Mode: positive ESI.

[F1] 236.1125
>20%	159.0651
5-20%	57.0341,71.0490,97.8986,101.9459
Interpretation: [M+NH4]+ of C9H14O6; a weak lead is triacetin, CC(=O)OCC(COC(C)=O)OC(C)=O or something close to it. RT 4 s. CE 40.
Fragment ions: m/z 57.0341 C3H5O+; m/z 71.0490 C4H7O+; m/z 159.0651 C7H11O4+ loss of C2H7NO2
Candidates for C9H14O6 [M+NH4]+, with the chance of each: triacetin, CC(=O)OCC(COC(C)=O)OC(C)=O (0.48); other (0.52)

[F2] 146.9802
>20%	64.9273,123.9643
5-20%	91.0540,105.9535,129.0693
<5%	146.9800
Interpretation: Likely inorganic or metal-containing ion. RT 4 s. CE 40.

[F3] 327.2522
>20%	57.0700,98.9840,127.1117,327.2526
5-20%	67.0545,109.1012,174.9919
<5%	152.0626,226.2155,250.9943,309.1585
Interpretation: Composition C19H35O4+; not identified further. May be an in-source fragment. RT 6 s. CE 40.
Fragment ions: m/z 57.0700 C4H9+; m/z 67.0545 C5H7+; m/z 109.1012 C8H13+; m/z 127.1117 C8H15O+; m/z 327.2526 C19H35O4+ (precursor)

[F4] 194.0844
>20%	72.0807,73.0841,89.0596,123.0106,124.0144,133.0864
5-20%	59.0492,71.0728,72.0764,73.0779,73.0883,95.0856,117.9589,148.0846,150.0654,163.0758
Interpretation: Ion formula probably C7H16NO3S+. RT 6 s. CE 40.
Fragment ions: m/z 59.0492 C3H7O+; m/z 72.0807 C4H10N+; m/z 89.0596 C4H9O2+; m/z 95.0856 C7H11+ loss of H5NO3S; m/z 123.0106 C3H7O3S+ loss of C4H9N; m/z 133.0864 C6H13O3+ loss of CH3NS

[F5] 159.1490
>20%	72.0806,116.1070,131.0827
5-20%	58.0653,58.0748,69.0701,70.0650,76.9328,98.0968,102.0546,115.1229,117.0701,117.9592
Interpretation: C8H19N2O+; most likely C8H18N2O as [M+H]+. No structure assigned. RT 6 s. CE 40.
Fragment ions: m/z 58.0653 C3H8N+; m/z 69.0701 C5H9+ loss of C3H10N2O; m/z 70.0650 C4H8N+ loss of C4H11NO; m/z 72.0806 C4H10N+ loss of C4H9NO; m/z 98.0968 C6H12N+ loss of C2H7NO; m/z 115.1229 C6H15N2+ loss of C2H4O; m/z 116.1070 C6H14NO+ loss of C2H5N

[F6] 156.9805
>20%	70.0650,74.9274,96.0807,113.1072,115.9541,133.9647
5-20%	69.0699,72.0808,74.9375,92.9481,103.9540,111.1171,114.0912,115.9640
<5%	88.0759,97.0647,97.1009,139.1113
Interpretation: No confident formula. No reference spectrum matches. The spectrum may be mixed. RT 7 s. CE 40.

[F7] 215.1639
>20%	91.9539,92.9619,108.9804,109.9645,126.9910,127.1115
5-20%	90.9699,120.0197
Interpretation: Ion formula probably C12H23O3+. The spectrum may be mixed. RT 7 s. CE 40.

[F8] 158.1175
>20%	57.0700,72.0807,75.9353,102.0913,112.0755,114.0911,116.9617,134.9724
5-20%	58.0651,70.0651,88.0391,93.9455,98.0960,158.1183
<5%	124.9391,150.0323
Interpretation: C8H16NO2+; most likely C8H15NO2 as [M+H]+. No structure assigned. The spectrum may be mixed. RT 7 s. CE 40.
Fragment ions: m/z 57.0700 C4H9+; m/z 58.0651 C3H8N+; m/z 70.0651 C4H8N+ loss of C4H8O2; m/z 72.0807 C4H10N+ loss of C4H6O2; m/z 88.0391 C3H6NO2+ loss of C5H10; m/z 98.0960 C6H12N+ loss of C2H4O2; m/z 102.0913 C5H12NO+ loss of C3H4O; m/z 112.0755 C6H10NO+ loss of C2H6O; m/z 114.0911 C6H12NO+ loss of C2H4O; m/z 158.1183 C8H16NO2+ (precursor)

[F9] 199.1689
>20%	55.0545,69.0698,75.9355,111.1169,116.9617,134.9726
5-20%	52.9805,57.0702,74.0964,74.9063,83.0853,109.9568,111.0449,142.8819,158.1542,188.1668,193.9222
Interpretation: Ion formula probably C12H23O2+. This spectrum alone may not be enough to confirm it. RT 8 s. CE 40.
Fragment ions: m/z 55.0545 C4H7+; m/z 57.0702 C4H9+; m/z 69.0698 C5H9+; m/z 83.0853 C6H11+; m/z 111.1169 C8H15+ loss of C4H8O2
Candidates for C12H24O3 [M+H-H2O]+, with the chance of each: CC(C)C(=O)OCC(C)(C)C(O)C(C)C (0.12); other (0.88)

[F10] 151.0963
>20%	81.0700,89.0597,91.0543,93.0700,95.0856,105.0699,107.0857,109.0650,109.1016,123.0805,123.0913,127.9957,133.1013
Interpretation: Composition C6H15O4+; not identified further. Much of the strong signal is not assigned to this ion. RT 8 s. CE 40.

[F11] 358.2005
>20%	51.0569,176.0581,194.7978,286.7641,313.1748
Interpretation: Ion formula probably C21H28NO4+. Much of the strong signal is not assigned to this ion. RT 8 s. CE 40.

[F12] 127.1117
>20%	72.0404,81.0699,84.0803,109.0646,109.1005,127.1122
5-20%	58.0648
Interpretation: Precursor loses C2H6O to 81.0699. Low-mass fragments fit 109.1005 C8H13+, 84.0803 C5H10N+, 81.0699 C6H9+, 58.0648 C3H8N+. No confident formula. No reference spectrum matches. The spectrum may be mixed. RT 8 s. CE 40.

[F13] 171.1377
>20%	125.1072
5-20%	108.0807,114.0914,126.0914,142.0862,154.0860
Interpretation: Ion formula probably C10H19O2+. The spectrum may be mixed. RT 10 s. CE 40.

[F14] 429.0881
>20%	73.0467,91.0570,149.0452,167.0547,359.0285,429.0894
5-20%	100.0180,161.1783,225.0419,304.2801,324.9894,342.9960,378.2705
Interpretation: Likely siloxane background ion. RT 11 s. CE 40.

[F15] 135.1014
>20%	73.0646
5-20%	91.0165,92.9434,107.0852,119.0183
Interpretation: C6H15O3+; most likely C6H14O3 as [M+H]+. No structure assigned. Class: Organooxygen compounds. RT 12 s. CE 40.
Fragment ions: m/z 73.0646 C4H9O+ loss of C2H6O2
Candidates for C6H14O3 [M+H]+, with the chance of each: 2-(2-Ethoxyethoxy)ethanol, CCOCCOCCO (0.34); 1-methoxy-2-(methoxymethoxy)propane, COCOC(C)COC (0.04); other (0.62)

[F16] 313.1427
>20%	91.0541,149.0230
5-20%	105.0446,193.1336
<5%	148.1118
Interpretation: Low-mass fragments fit 105.0446 C6H5N2+, 91.0541 C7H7+. No confident formula. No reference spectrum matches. RT 13 s. CE 40.

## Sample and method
Mass spectrometer: Thermo Q Exactive HF-X Orbitrap
Method: data-dependent MS/MS, positive mode
Run type: pooled QC
Sample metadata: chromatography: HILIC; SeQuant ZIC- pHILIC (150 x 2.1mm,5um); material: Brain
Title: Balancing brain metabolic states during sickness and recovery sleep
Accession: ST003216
